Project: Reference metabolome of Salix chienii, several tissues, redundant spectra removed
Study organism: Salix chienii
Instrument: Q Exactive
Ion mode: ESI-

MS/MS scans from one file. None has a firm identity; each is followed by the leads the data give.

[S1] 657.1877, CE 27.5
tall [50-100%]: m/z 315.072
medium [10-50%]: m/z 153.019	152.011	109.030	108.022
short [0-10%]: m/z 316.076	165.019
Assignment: Ranked ion formulas (unconfirmed): C25H37O20- 0.79. Under C25H37O20-: assigned ions: 315.072 C13H15O9-, 153.019 C7H5O4-, 109.030 C6H5O2-.

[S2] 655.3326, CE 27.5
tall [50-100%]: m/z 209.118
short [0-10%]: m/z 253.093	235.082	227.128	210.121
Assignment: Ion C33H51O13-, likely [M-H]- of C33H52O13; structure open.
Peaks:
- 209.118 C12H17O3-
- 227.128 C12H19O4-
- 253.093 C9H17O8-

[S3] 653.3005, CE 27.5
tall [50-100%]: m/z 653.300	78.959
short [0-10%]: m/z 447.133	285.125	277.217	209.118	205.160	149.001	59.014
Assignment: Best ion formula, uncertain: C33H51O9P2-.
Peaks:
- 59.014 C2H3O2-
- 78.959 O3P-
- 149.001 C4H6O4P-
- 277.217 C18H29O2-
- 653.300 precursor

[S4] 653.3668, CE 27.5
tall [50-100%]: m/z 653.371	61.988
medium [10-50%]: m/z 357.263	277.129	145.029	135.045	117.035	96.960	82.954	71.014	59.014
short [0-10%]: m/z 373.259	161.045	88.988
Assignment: Small ions: 71.014 C3H3O2-, 59.014 C2H3O2-.

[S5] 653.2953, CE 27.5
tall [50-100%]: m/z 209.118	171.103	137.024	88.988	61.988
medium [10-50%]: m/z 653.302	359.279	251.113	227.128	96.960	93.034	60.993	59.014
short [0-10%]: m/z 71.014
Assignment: Small ions: 71.014 C3H3O2-, 59.014 C2H3O2-.

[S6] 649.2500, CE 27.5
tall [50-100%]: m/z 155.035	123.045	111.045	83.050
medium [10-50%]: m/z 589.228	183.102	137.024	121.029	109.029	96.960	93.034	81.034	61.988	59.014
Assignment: Best ion formula, uncertain: C32H41O14-.
Peaks:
- 59.014 C2H3O2-
- 81.034 C5H5O-
- 83.050 C5H7O-
- 93.034 C6H5O-
- 109.029 C6H5O2-
- 111.045 C6H7O2-
- 121.029 C7H5O2-
- 123.045 C7H7O2-
- 137.024 C7H5O3-
- 155.035 C7H7O4-
- 183.102 C10H15O3-
- 589.228 C30H37O12- loss of C2H4O2

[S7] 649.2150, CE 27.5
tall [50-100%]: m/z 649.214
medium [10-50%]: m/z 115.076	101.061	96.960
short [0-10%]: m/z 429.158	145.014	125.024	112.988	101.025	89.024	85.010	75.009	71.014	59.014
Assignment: Small ions: 101.025 C4H5O3-, 89.024 C3H5O3-, 75.009 C2H3O3-, 71.014 C3H3O2-, 59.014 C2H3O2-.

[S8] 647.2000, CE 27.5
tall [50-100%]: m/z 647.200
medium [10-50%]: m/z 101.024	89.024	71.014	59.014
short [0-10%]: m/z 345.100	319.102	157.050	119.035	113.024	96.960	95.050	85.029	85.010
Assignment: Small ions: 113.024 C5H5O3-, 101.024 C4H5O3-, 95.050 C6H7O-, 89.024 C3H5O3-, 85.029 C4H5O2-, 71.014 C3H3O2-, 59.014 C2H3O2-. Often a marker: 113.024 (hexuronic acid or hexose fragment), 89.024 (lactate); isomers are possible.

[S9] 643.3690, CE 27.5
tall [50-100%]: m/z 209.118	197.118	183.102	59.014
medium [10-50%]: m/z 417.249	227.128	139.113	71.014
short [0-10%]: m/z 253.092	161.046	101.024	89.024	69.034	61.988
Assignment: Ranked ion formulas (unconfirmed): C33H55O12- 0.80. Under C33H55O12-: assigned ions: 417.249 C21H37O8-, 253.092 C9H17O8-, 227.128 C12H19O4-, 209.118 C12H17O3-, 197.118 C11H17O3-, 183.102 C10H15O3-, 161.046 C6H9O5-, 139.113 C9H15O-, 101.024 C4H5O3-, 89.024 C3H5O3-, 71.014 C3H3O2-, 69.034 C4H5O-, 59.014 C2H3O2-.

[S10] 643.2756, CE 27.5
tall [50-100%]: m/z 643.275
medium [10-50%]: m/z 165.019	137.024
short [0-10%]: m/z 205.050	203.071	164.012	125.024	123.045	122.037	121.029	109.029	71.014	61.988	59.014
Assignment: Best ion formula, uncertain: C34H43O12-.
Peaks:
- 59.014 C2H3O2-
- 71.014 C3H3O2-
- 109.029 C6H5O2-
- 121.029 C7H5O2-
- 122.037 C7H6O2-•
- 123.045 C7H7O2-
- 125.024 C6H5O3-
- 137.024 C7H5O3-
- 165.019 C8H5O4-
- 203.071 C12H11O3-
- 205.050 C11H9O4-
- 643.275 precursor

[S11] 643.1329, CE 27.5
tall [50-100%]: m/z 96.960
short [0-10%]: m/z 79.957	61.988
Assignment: Likely inorganic or metal-containing ion.

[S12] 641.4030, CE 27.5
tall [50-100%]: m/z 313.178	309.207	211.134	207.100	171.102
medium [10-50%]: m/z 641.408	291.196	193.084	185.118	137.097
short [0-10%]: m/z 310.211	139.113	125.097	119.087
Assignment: Small ions: 139.113 C9H15O-, 119.087 C9H11-.

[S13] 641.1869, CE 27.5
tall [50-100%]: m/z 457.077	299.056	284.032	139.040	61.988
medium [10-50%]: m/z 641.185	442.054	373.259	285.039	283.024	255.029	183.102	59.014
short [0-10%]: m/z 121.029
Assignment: Best ion formula, uncertain: C32H33O14-.
Peaks:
- 59.014 C2H3O2-
- 121.029 C7H5O2-
- 139.040 C7H7O3-
- 183.102 C10H15O3-
- 284.032 C15H8O6-•
- 299.056 C16H11O6-
- 442.054 C21H14O11-•
- 457.077 C22H17O11-
- 641.185 precursor

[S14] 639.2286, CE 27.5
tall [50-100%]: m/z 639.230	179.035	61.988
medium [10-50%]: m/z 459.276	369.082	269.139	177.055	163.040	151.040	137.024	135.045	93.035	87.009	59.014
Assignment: Small ions: 87.009 C3H3O3-, 59.014 C2H3O2-.

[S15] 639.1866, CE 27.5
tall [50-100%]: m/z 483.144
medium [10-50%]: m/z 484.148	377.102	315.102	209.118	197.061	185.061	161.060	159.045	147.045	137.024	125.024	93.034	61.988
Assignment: Ranked ion formulas (unconfirmed): C28H35N2O13S- 0.09.
